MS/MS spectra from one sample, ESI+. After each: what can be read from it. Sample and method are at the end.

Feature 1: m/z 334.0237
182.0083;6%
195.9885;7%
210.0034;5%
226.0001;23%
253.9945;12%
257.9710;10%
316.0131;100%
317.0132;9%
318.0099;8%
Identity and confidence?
Formula candidates: C11H12NO9S+ (83% of fragment height). Mass differences fit H2O to 316.0131. Eluted at 5.4 min.

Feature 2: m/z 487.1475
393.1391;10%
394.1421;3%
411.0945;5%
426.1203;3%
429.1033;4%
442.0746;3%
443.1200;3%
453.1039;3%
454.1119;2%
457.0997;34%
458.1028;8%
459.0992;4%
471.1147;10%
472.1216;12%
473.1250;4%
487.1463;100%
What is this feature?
Formula candidates: C25H24N2NaO7+ (82% of fragment height). Eluted at 7.1 min.

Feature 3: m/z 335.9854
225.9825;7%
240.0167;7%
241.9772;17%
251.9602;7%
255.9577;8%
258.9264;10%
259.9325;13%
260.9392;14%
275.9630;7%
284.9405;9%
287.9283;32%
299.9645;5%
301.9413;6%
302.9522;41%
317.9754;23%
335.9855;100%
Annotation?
Reads as inorganic or metal-containing ion. Eluted at 7.2 min.

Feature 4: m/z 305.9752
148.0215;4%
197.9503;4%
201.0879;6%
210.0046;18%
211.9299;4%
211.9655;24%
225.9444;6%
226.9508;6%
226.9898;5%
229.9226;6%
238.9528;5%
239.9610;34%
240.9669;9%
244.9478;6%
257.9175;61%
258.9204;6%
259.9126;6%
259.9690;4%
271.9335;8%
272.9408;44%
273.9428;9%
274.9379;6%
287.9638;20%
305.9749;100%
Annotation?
Reads as inorganic or metal-containing ion. Eluted at 8.3 min.

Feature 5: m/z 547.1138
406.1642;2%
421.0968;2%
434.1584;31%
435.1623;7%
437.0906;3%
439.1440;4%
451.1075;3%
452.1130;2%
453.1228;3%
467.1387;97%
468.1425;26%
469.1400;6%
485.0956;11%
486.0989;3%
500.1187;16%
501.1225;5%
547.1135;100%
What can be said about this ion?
Formula candidates: C14H30N4NaO13P2+ (100% of fragment height). Eluted at 8.4 min.

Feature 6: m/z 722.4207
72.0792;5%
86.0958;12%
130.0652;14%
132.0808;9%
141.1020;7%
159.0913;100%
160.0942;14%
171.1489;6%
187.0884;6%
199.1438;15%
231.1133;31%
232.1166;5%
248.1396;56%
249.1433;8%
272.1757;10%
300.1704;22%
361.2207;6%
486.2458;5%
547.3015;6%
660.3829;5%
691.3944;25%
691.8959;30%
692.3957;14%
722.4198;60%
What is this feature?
Low-mass fragments fit 159.0913 C10H11N2+, 132.0808 C9H10N+, 130.0652 C9H8N+, 86.0958 C5H12N+. Possible markers: 159.0913 (tryptophan immonium). Eluted at 11.3 min.

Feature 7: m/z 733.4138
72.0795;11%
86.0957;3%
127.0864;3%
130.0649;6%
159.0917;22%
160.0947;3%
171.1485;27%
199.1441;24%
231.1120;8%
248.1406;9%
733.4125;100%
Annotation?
Low-mass fragments fit 130.0649 C9H8N+, 86.0957 C5H12N+, 72.0795 C4H10N+. Possible markers: 130.0649 (indole methylene). Eluted at 11.3 min.

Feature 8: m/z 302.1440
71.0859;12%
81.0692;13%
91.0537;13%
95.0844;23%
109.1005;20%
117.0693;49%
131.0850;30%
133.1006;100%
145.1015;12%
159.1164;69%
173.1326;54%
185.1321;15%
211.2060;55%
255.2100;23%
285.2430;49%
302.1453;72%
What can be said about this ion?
Tentative composition C16H22NaO4+. The selected precursor is its M+1 isotope peak. Eluted at 13.0 min.

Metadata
Sample origin: Burkholderia cenocepacia
Mass spectrometer: impact II
Sample metadata: strain: J2315; method: positive mode, impact II; medium: synthetic CF sputum medium (SCFM2); genotype: wild type
Data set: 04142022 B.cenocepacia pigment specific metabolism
Keywords: Burkholderia cenocepacia, pyomelanin, biotransformation, methylthiolation, SCFM2
